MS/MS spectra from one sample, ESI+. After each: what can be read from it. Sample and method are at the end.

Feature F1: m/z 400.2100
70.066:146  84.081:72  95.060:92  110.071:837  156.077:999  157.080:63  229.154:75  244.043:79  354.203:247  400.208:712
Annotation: Precursor loses CH2O2 to 354.203. Ion formula probably C18H30N3O7+. A better scan would help confirm this. RT 1.6 min.

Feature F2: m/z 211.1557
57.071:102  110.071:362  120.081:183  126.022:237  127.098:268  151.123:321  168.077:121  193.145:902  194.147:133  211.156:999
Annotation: Precursor loses H2O to 193.145. Ion formula probably C10H19N4O+. This spectrum alone may not be enough to confirm it. RT 0.7 min.

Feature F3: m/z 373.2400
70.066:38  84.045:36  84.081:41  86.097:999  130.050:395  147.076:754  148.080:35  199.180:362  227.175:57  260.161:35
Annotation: Fragments with one fitting formula: 130.050 C5H8NO3+, 86.097 C5H12N+. Formula: undetermined. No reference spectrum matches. RT 1.2 min.

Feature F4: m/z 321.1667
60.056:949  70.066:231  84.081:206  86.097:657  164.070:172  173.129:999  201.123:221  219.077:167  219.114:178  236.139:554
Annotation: Fragments with one fitting formula: 86.097 C5H12N+, 84.081 C5H10N+, 70.066 C4H8N+. Formula: undetermined. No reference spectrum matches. RT 0.6 min.

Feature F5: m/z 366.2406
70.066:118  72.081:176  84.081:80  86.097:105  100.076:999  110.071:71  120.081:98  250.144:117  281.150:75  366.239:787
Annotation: Ion C19H32N3O4+, likely [M+H]+ of C19H31N3O4; structure open. RT 1.5 min.
Possible structures for C19H31N3O4 [M+H]+ (probability): 0.21 COc1cc(CCC(=O)NCCCCNCCCNC(C)=O)ccc1O (in silico); 0.79 none of these

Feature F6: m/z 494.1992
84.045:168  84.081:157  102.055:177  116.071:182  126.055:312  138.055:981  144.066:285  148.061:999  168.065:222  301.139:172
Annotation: [M+H]+ of C19H31N3O12; a weak lead is CC(=O)NC1C(O)OC(CO)C(O)C1OC(C)C(=O)NC(C)C(=O)NC(CCC(=O)O)C(=O)O or something close to it. RT 0.5 min.
Possible structures for C19H31N3O12 [M+H]+ (probability): 0.58 CC(=O)NC1C(O)OC(CO)C(O)C1OC(C)C(=O)NC(C)C(=O)NC(CCC(=O)O)C(=O)O; 0.42 none of these

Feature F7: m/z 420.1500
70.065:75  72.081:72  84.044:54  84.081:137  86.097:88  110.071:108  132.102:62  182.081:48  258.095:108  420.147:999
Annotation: Fragments with one fitting formula: 86.097 C5H12N+, 84.081 C5H10N+, 84.044 C4H6NO+, 72.081 C4H10N+, 70.065 C4H8N+. Formula: undetermined. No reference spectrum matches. RT 0.4 min.

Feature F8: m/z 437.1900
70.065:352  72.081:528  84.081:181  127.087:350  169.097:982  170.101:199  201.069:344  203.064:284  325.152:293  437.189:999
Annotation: Fragments with one fitting formula: 84.081 C5H10N+, 72.081 C4H10N+, 70.065 C4H8N+. Formula: undetermined. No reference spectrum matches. RT 0.5 min.

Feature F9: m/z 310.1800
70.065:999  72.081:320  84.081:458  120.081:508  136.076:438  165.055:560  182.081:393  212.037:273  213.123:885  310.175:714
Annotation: Fragments with one fitting formula: 120.081 C8H10N+, 84.081 C5H10N+, 72.081 C4H10N+, 70.065 C4H8N+. Formula candidates: C12H28N3O4S+ (score 0.59, explains 90%). The first would be C12H27N3O4S as [M+H]+. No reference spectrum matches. RT 0.6 min.

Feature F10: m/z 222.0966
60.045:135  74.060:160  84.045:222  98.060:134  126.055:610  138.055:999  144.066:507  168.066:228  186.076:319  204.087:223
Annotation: Precursor loses H2O to 204.087, 2 H2O to 186.076, 3 H2O to 168.066, C6H10O5 to 60.045. [M+H]+ of C8H15NO6; probably N-acetylglucosamine, CC(=O)NC1C(O)OC(CO)C(O)C1O or a near isomer. Class: Organooxygen compounds. RT 0.3 min.

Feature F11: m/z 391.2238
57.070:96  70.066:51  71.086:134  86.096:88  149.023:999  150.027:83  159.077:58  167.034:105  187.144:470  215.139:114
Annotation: Fragments with one fitting formula: 86.096 C5H12N+, 71.086 C5H11+, 70.066 C4H8N+, 57.070 C4H9+. Formula candidates: C21H31N2O5+ (score 0.15, explains 95%). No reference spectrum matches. RT 0.7 min.

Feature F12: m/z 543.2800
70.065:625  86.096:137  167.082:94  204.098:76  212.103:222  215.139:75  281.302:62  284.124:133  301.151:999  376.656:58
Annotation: Ion C23H39N6O9+, likely [M+H]+ of C23H38N6O9; structure open. RT 1.0 min.

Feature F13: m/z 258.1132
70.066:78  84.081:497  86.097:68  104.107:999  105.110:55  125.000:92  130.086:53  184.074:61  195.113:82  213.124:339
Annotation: Fragments with one fitting formula: 104.107 C5H14NO+, 86.097 C5H12N+, 84.081 C5H10N+, 70.066 C4H8N+. Formula: undetermined. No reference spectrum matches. RT 0.3 min.

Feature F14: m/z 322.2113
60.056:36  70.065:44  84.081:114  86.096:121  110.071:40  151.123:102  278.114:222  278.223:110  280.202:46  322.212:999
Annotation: Precursor loses C2H2O to 280.202, CO2 to 278.223. Ion C17H28N3O3+, likely [M+H]+ of C17H27N3O3; structure open. RT 1.4 min.

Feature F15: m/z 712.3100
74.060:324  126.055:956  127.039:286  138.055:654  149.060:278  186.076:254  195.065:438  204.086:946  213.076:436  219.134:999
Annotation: Fragments with one fitting formula: 74.060 C3H8NO+. Formula: undetermined. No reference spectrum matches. RT 0.6 min.

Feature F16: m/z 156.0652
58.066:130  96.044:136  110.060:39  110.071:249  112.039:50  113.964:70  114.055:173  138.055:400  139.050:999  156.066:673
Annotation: Precursor loses H2O to 138.055, C2H2O to 114.055, C2H4O2 to 96.044. Ion formula probably C7H10NO3+. RT 0.4 min.

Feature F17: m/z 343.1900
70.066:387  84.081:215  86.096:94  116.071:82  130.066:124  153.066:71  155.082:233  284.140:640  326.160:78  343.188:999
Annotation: Ion C17H23N6O2+, likely [M+H]+ of C17H22N6O2; structure open. RT 1.0 min.
Possible structures for C17H22N6O2 [M+H]+ (probability): 0.50 NC(N)=NCCCC1NC(=O)C(Cc2c[nH]c3ccccc23)NC1=O; 0.50 none of these

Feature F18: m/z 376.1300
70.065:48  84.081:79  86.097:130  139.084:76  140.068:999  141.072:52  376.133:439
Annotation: Fragments with one fitting formula: 86.097 C5H12N+, 84.081 C5H10N+. Formula: undetermined. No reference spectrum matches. RT 0.7 min.

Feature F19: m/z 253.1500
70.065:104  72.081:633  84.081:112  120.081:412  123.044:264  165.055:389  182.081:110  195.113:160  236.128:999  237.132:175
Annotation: Fragments with one fitting formula: 120.081 C8H10N+, 84.081 C5H10N+, 72.081 C4H10N+, 70.065 C4H8N+. Formula: undetermined. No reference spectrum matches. RT 0.5 min.

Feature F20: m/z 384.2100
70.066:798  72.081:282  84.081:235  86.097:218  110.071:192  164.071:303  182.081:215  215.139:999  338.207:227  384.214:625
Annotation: Ion formula probably C18H30N3O6+. A better scan would help confirm this. RT 1.6 min.

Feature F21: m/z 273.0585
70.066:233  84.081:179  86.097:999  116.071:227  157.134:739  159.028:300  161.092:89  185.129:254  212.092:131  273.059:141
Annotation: Ion formula probably C10H10N4NaO4+. Some main peaks are unassigned, so the spectrum may be mixed. RT 0.6 min.

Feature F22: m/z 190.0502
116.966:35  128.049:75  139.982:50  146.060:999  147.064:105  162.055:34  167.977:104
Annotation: Precursor loses CO2 to 146.060. Ion C10H8NO3+, likely [M+H]+ of C10H7NO3; structure open. RT 0.7 min.

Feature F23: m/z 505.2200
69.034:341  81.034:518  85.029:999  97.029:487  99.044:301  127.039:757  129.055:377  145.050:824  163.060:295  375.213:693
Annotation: Fragments with one fitting formula: 85.029 C4H5O2+. Formula: undetermined. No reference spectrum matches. RT 0.3 min.

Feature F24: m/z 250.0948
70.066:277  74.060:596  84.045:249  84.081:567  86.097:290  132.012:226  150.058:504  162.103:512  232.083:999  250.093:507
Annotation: Precursor loses H2O to 232.083. Fragments with one fitting formula: 86.097 C5H12N+, 84.081 C5H10N+, 84.045 C4H6NO+, 74.060 C3H8NO+, 70.066 C4H8N+. Formula: undetermined. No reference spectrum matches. RT 0.4 min.

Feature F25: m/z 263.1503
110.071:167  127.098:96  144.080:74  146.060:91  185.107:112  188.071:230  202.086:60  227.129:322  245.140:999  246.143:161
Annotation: Precursor loses H2O to 245.140, 2 H2O to 227.129. Fragments with one fitting formula: 144.080 C10H10N+. Formula candidates: C13H19N4O2+ (score 0.78, explains 85%); C12H23O6+ (score 0.20, explains 29%). The first would be C13H18N4O2 as [M+H]+. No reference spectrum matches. RT 1.1 min.

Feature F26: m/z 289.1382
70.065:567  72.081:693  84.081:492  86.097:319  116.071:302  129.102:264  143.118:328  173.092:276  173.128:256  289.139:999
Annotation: Fragments with one fitting formula: 116.071 C5H10NO2+, 86.097 C5H12N+, 84.081 C5H10N+, 72.081 C4H10N+, 70.065 C4H8N+. Formula candidates: C12H21N2O6+ (score 0.87, explains 100%). The first would be C12H20N2O6 as [M+H]+. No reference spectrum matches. RT 0.4 min.

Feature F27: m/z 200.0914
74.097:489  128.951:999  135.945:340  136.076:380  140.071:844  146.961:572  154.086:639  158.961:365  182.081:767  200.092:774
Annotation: Precursor loses H2O to 182.081, CH2O2 to 154.086, C2H4O2 to 140.071, CH2O2 + H2O to 136.076. Ion C9H14NO4+, likely [M+H]+ of C9H13NO4; structure open. RT 0.6 min.

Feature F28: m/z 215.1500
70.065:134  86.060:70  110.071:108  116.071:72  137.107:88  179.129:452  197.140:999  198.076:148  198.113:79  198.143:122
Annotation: Precursor loses H2O to 197.140, 2 H2O to 179.129. Ion C9H19N4O2+, likely [M+H]+ of C9H18N4O2; structure open. RT 0.5 min.
Possible structures for C9H18N4O2 [M+H]+ (probability): 0.12 CCCC(=O)NC(C=O)CCN=C(N)N (in silico); 0.04 CC=CNC(CCCN=C(N)N)C(=O)O; 0.84 none of these

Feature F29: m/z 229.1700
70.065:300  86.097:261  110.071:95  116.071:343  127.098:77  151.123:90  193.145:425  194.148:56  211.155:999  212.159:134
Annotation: Fragments with one fitting formula: 151.123 C9H15N2+, 70.065 C4H8N+. Formula: undetermined. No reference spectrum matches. RT 0.8 min.

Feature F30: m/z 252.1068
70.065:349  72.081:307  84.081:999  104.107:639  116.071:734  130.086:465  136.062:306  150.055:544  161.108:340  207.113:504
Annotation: Ion C9H18NO7+, likely [M+H]+ of C9H17NO7; structure open. A better scan would help confirm this. RT 0.3 min.
Possible structures for C9H17NO7 [M+H]+ (probability): 0.20 CC(NC(C=O)C(O)C(O)C(O)CO)C(=O)O; 0.16 CC(OC(C(N)C=O)C(O)C(O)CO)C(=O)O; 0.06 Muramic acid, CC(OC1C(N)C(O)OC(CO)C1O)C(=O)O; 0.58 none of these

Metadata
Organism or sample type: Mus musculus
Instrument: Q Exactive
Study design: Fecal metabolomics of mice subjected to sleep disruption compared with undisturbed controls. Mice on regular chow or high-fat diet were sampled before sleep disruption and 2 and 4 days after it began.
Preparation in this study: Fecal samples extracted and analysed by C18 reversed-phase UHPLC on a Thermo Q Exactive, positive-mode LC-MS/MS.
Material: feces
Strain: C57BL/6N
Method: C18 RP UHPLC, Q Exactive, positive mode
Latitude and longitude as deposited: 42.06 N, 87.67 W
Treatment: sleep disruption
Time: day 4 of sleep disruption
Medium: regular chow diet
Title: ONR MouseStudy
Tags: Sleep Disruption
Accession: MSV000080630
